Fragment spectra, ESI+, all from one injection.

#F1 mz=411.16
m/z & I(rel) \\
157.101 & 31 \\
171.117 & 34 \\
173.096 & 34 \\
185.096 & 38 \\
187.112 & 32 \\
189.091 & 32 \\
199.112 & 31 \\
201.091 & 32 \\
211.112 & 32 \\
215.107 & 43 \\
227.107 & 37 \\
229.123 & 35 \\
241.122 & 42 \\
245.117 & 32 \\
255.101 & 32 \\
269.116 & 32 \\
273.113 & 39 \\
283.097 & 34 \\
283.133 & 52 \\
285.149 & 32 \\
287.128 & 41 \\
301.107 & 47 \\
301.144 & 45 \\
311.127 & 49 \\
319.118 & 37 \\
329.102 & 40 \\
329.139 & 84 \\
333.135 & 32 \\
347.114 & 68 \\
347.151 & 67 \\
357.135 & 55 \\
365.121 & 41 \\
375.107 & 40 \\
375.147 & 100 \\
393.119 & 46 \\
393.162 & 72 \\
Likely calcium adduct ion: CaC15H33NO7S+. RT = 4.3 min

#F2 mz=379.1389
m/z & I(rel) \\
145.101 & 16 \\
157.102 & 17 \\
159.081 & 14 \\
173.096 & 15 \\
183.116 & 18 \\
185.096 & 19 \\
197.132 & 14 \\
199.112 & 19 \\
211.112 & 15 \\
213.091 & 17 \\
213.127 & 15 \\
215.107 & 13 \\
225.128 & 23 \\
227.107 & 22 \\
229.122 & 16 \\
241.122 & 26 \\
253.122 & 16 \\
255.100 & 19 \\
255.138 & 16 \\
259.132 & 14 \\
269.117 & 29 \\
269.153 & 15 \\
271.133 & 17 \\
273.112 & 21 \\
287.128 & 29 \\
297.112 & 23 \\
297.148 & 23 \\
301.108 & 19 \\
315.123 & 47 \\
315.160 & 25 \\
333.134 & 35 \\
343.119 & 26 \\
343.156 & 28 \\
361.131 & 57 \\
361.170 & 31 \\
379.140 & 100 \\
Small ions: 157.102 C12H13+, 145.101 C11H13+. RT = 4.4 min

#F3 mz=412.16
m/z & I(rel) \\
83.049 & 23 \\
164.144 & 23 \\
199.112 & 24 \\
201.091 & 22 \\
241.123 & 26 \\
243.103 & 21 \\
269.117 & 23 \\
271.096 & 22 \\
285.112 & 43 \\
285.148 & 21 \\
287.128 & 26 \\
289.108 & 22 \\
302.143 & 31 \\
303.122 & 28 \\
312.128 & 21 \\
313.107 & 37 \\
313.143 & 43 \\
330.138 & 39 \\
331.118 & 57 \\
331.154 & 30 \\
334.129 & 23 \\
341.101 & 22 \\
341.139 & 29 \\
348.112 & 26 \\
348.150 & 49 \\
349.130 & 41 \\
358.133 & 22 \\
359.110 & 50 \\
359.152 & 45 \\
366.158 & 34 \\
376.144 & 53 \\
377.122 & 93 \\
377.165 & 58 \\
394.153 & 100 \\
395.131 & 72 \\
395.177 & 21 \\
Small ions: 164.144 C11H18N+, 83.049 C5H7O+. RT = 4.1 min

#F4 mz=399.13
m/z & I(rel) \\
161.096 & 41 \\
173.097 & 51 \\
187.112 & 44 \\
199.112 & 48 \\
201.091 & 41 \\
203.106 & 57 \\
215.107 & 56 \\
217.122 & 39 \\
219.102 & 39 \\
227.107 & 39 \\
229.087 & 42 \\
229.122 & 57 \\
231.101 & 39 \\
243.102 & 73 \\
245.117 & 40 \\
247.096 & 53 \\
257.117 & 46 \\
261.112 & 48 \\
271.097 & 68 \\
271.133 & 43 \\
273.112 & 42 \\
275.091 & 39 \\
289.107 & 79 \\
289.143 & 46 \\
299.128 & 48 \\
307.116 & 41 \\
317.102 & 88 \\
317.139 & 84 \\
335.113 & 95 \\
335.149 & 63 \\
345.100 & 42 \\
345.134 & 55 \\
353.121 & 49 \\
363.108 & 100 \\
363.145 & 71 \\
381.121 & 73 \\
Likely calcium adduct ion: CaC15H28O8Na+. RT = 4.0 min

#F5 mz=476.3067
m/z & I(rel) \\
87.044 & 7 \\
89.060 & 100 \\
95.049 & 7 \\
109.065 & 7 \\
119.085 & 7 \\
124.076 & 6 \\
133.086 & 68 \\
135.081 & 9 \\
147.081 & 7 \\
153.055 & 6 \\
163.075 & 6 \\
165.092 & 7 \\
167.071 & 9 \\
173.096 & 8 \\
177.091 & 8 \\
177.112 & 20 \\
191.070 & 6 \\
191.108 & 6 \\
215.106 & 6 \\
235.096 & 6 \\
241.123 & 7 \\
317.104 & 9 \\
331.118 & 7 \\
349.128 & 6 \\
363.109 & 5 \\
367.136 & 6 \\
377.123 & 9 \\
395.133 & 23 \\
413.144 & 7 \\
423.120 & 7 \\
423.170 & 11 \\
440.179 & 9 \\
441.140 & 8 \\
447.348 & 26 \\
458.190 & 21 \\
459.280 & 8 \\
Small ions: 167.071 C9H11O3+, 165.092 C10H13O2+, 153.055 C8H9O3+, 135.081 C9H11O+, 133.086 C6H13O3+, 124.076 C7H10NO+, 119.085 C9H11+, 109.065 C7H9O+, 95.049 C6H7O+, 89.060 C4H9O2+, 87.044 C4H7O2+. Often a marker: 133.086 (polyethylene glycol unit), 89.060 (polyethylene glycol unit); isomers are possible. RT = 4.1 min

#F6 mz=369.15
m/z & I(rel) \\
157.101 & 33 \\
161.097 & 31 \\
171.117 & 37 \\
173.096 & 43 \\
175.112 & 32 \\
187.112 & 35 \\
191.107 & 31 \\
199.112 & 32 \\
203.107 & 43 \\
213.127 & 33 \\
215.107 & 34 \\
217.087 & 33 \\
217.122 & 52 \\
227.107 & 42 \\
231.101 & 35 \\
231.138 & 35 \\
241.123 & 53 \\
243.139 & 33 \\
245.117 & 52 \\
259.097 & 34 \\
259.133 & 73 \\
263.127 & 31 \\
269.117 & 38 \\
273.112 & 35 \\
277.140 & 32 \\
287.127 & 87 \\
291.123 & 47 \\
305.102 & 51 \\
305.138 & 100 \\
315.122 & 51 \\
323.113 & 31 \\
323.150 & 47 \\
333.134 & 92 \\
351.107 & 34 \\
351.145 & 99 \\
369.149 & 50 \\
Likely calcium adduct ion: CaC13H31NO6S+. RT = 4.5 min

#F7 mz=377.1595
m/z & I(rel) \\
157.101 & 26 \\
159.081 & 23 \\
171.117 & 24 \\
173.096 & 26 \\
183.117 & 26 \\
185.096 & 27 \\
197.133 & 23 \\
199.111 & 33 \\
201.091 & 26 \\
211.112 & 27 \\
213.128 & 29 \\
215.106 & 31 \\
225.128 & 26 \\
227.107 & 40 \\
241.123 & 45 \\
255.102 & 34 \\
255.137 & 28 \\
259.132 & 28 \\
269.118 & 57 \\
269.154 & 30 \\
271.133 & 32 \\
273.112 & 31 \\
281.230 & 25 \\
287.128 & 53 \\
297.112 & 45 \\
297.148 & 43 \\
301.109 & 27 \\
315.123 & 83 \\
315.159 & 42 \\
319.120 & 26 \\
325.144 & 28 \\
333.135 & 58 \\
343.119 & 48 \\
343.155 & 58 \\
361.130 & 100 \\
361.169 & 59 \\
Small ions: 171.117 C13H15+, 157.101 C12H13+. RT = 4.5 min

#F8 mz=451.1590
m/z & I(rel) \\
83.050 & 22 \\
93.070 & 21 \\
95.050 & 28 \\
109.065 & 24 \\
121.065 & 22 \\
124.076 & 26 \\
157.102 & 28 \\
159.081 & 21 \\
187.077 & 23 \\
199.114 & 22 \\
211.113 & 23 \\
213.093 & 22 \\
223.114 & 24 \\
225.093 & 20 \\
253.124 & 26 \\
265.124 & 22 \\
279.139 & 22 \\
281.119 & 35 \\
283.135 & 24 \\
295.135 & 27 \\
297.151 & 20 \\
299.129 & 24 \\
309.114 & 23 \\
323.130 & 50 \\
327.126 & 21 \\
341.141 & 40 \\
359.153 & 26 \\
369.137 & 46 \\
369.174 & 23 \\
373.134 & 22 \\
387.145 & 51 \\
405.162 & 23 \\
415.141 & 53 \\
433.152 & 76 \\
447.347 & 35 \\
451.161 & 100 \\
Small ions: 124.076 C7H10NO+, 121.065 C8H9O+, 109.065 C7H9O+, 95.050 C6H7O+, 93.070 C7H9+, 83.050 C5H7O+. RT = 4.1 min

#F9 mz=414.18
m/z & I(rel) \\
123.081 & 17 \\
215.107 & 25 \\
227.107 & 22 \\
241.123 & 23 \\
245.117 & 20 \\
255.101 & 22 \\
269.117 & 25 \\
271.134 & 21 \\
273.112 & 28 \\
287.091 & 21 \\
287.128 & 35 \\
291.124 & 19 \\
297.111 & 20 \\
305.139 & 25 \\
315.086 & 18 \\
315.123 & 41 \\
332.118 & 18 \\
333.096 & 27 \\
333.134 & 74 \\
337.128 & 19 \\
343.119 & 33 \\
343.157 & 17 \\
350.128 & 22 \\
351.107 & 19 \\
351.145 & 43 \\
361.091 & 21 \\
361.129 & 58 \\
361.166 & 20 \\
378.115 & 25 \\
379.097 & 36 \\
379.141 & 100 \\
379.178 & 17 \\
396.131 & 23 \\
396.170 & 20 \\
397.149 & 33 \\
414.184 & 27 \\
Reads as metal adduct ion. RT = 4.1 min

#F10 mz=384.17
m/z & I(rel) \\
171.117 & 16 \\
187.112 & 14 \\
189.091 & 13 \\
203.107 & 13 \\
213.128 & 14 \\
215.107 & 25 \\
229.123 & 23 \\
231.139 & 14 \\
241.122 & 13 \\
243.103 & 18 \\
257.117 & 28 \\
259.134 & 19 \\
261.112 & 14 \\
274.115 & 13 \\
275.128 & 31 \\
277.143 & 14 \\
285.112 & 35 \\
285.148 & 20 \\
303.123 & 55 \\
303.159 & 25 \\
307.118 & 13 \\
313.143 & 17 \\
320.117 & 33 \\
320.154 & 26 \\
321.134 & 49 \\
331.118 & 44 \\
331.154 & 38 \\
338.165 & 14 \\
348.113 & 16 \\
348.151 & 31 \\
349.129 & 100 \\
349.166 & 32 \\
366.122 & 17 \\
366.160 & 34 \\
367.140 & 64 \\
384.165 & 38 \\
Reads as metal adduct ion. RT = 4.3 min

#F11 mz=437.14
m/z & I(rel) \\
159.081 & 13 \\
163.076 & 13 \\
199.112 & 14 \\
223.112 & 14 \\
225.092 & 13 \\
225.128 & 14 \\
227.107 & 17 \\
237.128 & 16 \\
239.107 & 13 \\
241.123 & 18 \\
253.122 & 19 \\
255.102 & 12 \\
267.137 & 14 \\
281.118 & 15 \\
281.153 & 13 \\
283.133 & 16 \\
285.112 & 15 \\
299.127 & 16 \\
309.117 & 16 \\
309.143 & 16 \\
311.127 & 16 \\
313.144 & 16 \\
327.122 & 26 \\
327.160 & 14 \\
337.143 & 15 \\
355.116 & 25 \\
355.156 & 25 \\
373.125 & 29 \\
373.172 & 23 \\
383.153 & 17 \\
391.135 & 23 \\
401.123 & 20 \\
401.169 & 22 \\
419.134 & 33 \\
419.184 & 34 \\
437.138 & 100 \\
Reads as metal adduct ion. RT = 4.4 min

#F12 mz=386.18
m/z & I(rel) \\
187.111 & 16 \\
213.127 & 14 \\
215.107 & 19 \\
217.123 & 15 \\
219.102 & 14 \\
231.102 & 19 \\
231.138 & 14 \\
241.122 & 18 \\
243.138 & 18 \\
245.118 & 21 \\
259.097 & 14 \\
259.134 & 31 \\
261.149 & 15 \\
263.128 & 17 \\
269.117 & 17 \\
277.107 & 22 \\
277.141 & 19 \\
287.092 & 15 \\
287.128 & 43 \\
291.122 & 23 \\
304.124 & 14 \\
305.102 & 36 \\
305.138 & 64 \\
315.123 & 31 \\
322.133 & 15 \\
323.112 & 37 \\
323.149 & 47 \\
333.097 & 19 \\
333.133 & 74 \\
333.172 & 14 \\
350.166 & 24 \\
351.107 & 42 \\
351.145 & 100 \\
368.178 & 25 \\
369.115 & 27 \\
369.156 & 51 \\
Unknown. RT = 4.5 min

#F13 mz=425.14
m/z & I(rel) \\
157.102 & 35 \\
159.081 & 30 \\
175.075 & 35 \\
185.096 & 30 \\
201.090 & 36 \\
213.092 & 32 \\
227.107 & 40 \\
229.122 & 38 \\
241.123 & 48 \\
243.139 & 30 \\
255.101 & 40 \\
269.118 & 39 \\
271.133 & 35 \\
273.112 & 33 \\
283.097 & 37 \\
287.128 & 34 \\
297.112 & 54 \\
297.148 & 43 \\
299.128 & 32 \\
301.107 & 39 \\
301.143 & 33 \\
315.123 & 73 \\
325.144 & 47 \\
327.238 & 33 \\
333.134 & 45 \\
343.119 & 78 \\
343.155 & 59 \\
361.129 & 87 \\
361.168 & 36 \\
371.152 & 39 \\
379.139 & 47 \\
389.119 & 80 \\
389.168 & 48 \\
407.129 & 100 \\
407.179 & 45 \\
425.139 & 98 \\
Likely calcium adduct ion: CaC15H31NO8S+. This scan alone may not settle the call. RT = 4.3 min

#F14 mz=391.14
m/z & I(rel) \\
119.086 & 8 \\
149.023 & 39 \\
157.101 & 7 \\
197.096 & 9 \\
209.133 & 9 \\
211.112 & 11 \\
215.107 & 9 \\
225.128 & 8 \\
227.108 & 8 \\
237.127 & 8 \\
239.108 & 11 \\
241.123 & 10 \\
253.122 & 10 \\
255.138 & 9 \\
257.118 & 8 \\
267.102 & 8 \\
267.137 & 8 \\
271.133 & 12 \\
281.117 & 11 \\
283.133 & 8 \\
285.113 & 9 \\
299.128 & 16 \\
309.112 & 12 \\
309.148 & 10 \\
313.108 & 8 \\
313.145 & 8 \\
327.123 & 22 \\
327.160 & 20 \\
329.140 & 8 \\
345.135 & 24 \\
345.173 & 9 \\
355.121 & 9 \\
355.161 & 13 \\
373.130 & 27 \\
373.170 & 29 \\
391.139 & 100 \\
Small ions: 157.101 C12H13+, 119.086 C9H11+. RT = 4.5 min

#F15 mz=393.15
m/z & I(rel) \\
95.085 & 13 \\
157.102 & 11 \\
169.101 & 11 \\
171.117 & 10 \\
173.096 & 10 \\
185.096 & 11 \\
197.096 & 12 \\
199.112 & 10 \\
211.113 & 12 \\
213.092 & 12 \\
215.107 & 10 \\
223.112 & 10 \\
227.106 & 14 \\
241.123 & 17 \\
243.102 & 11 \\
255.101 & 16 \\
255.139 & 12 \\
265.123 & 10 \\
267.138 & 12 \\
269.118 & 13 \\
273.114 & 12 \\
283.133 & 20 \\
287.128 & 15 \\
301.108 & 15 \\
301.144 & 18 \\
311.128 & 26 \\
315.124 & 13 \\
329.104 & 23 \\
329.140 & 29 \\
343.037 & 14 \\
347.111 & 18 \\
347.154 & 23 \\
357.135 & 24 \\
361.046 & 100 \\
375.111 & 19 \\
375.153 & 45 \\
Reads as metal adduct ion. RT = 3.9 min

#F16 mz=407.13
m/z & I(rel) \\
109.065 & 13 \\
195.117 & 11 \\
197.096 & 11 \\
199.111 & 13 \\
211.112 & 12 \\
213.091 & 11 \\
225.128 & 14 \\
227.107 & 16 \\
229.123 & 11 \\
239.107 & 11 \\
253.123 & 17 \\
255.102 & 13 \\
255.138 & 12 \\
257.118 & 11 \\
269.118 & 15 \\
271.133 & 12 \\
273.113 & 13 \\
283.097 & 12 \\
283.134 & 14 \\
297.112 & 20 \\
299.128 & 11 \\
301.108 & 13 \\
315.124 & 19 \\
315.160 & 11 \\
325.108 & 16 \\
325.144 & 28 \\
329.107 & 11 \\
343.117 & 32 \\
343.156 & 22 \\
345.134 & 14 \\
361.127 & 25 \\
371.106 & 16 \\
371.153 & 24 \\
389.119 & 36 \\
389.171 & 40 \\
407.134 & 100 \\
Likely calcium adduct ion: CaC18H27N2O4S+. RT = 4.1 min

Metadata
Study organism: Pseudonitzschia
MS platform: Q-Exactive
Study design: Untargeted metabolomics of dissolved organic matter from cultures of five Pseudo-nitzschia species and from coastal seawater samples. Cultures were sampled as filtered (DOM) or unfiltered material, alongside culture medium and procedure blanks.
Title: Pseudonitzschia Metabolomes
Tags: Pseudonitzschia, DOM, Non-targted metabolomics
